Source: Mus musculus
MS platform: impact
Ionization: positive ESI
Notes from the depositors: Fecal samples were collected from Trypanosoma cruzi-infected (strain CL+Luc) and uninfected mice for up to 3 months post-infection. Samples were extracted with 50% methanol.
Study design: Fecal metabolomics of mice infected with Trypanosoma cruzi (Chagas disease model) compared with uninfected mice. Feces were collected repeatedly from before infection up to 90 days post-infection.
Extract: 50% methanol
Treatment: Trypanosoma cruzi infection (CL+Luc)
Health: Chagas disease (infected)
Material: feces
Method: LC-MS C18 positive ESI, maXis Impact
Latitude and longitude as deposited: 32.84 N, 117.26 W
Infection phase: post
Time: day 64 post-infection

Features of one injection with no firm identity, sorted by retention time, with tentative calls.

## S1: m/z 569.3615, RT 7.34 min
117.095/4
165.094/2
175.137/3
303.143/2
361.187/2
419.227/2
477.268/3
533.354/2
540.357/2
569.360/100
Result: No formula scored well. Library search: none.

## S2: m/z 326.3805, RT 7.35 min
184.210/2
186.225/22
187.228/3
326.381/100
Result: Ion formula C22H48N+; adduct and structure open. A better scan would help confirm this.

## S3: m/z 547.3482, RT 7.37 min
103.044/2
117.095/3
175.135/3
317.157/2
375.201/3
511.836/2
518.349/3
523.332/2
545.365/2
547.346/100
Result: No formula scored well. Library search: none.

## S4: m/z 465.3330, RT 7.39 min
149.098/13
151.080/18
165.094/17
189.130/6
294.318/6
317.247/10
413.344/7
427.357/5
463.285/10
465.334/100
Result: Best ion formula, uncertain: C29H46NaO3+. Another ion of the same compound would help confirm this.

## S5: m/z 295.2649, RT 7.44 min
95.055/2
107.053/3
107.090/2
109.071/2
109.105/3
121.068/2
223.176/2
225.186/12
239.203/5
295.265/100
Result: Mass differences fit C4H8 to 239.203. Best ion formula, uncertain: C19H35O2+.

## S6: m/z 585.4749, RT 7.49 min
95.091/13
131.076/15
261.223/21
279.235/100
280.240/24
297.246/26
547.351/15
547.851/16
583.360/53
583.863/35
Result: Best ion formula, uncertain: C34H65O7+. A better scan would help confirm this.

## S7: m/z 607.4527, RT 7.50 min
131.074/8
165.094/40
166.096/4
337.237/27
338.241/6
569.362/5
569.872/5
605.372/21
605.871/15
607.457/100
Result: Best ion formula, uncertain: C34H64NaO7+. A better scan would help confirm this.

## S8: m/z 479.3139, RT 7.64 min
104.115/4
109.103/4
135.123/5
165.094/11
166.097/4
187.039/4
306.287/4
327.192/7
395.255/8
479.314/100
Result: Best ion formula, uncertain: C29H44NaO4+. A better scan would help confirm this.
